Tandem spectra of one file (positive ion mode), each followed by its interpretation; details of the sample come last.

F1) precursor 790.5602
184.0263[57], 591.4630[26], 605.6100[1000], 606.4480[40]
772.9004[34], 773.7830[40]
Ion C42H81NO10P+, likely [M+H]+ of C42H80NO10P; structure open. Likely class: Glycerophospholipids. A better scan would help confirm this. Confidence 0.87. Elutes at 84.0 min.

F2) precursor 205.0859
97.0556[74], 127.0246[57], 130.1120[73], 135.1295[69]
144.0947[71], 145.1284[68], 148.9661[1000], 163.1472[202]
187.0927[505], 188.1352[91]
Tentative composition C12H13O3+. A better scan would help confirm this. Some main peaks are unassigned, so the spectrum may be mixed. Elutes at 83.2 min.

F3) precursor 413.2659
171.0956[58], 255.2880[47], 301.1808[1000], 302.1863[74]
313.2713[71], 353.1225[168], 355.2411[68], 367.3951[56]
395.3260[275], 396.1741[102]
Tentative composition C24H38NaO4+. Confidence 0.59. Elutes at 85.2 min.
Fragment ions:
- 301.1808 C19H25O3+

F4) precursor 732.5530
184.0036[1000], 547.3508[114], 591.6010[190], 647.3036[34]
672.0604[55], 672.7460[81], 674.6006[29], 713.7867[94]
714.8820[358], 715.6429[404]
Tentative composition C40H79NO8P+. Elutes at 85.3 min.

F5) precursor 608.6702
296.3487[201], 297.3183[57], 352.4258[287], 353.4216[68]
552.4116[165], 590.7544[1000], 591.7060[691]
Reads as inorganic or metal-containing ion. Confidence 0.80. Elutes at 85.5 min.

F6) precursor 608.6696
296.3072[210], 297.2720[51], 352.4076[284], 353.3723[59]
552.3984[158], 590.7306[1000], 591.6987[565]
Tentative composition C41H86NO+. Elutes at 84.4 min.

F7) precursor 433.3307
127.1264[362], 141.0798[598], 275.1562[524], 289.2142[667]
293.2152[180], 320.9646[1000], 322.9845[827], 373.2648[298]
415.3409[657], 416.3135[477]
Tentative composition C27H45O4+. Some main peaks are unassigned, so the spectrum may be mixed. Elutes at 82.9 min.

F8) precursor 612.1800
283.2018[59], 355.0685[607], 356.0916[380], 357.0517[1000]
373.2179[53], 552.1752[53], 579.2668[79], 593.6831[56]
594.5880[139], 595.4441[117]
Reads as siloxane background ion. A better scan would help confirm this. Confidence 0.93. Elutes at 84.0 min.

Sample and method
Organism: Homo sapiens
MS platform: LTQ Orbitrap Velos
Preparation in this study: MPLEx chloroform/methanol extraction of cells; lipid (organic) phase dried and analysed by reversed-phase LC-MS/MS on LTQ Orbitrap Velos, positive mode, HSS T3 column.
Extract: MPLEx chloroform/methanol, lipid phase
Treatment: icMERS-CoV infection
Method: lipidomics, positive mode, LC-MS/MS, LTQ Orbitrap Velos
Time: 0 h
Material: primary human airway epithelial cells
Dataset: Primary human airway epithelial cells lipidome response to an icMERS coronavirus
